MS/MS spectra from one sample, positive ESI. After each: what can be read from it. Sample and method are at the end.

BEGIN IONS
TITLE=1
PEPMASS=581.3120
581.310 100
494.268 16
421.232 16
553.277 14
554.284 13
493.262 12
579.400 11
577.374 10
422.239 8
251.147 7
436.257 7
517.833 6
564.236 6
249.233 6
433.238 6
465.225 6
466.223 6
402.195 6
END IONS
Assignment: Likely formula C35H40N4O4 ([M+H]+, ion C35H41N4O4+). A better scan would help confirm this. RT = 7.2 min.
Peaks:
- 581.310 C35H41N4O4+ precursor
- 553.277 C33H37N4O4+
- 494.268 C33H36NO3+
- 493.262 C31H33N4O2+
- 466.223 C33H28N3+
- 465.225 C29H29N4O2+
- 436.257 C26H34N3O3+
- 422.239 C25H32N3O3+
- 421.232 C27H33O4+
- 402.195 C28H24N3+
- 251.147 C12H19N4O2+
- 249.233 C16H29N2+

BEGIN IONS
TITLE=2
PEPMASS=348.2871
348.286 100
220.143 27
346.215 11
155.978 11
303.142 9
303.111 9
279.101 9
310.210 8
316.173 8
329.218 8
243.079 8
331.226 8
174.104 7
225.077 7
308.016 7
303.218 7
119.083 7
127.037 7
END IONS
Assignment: The ion is C20H39NNaO2+. This ion alone may not settle the call. RT = 7.3 min

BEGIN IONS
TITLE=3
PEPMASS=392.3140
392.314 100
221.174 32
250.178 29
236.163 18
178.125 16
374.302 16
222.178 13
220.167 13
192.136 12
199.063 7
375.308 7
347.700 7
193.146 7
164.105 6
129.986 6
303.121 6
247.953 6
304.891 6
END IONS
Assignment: Best ion formula, uncertain: C24H42NO3+. A better scan would help confirm this. RT = 7.3 min

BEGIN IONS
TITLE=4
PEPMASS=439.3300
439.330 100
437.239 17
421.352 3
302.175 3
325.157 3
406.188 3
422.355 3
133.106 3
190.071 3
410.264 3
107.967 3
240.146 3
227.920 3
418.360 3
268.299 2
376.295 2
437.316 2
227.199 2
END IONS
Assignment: Best ion formula, uncertain: C26H44N2NaO2+. This ion alone may not settle the call. RT = 7.4 min

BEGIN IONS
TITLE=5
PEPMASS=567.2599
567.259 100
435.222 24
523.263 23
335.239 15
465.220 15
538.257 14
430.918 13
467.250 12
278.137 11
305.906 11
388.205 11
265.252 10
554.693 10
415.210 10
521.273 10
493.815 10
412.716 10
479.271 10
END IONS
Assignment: Best ion formula, uncertain: C33H35N4O5+. A better scan would help confirm this. RT = 7.8 min

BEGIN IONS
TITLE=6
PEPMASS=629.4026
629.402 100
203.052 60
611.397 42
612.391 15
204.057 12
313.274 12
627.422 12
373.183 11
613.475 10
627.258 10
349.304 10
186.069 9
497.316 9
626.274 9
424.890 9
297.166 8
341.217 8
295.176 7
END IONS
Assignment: Best ion formula, uncertain: C35H58NaO8+. RT = 7.9 min.
Peaks:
- 629.402 C35H58NaO8+ precursor
- 611.397 C35H56NaO7+
- 497.316 C27H45O8+
- 349.304 C21H42NaO2+
- 341.217 C15H33O8+
- 313.274 C19H37O3+
- 295.176 C13H27O7+
- 203.052 C6H12NaO6+

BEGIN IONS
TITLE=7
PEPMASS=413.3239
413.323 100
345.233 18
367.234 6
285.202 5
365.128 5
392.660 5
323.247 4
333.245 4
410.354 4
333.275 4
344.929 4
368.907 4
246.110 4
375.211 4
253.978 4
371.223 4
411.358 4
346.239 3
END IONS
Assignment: The ion is C22H46NaO5+. This ion alone may not settle the call. RT = 8.1 min

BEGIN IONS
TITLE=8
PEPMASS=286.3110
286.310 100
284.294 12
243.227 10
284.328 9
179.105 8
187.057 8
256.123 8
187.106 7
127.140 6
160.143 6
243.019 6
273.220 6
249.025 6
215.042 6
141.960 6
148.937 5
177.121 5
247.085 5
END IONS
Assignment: Best ion formula, uncertain: C18H40NO+. A better scan would help confirm this. RT = 8.2 min

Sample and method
Source: Cyanobacteria
Instrument: maXis
Study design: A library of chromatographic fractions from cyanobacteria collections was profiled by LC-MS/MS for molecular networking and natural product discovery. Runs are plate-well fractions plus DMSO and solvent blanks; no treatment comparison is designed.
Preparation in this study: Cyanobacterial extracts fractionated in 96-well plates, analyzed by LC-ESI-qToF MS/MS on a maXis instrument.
Sample metadata: method: LC-ESI-qToF MS/MS, maXis
Data set: Cyanobacteria
Repository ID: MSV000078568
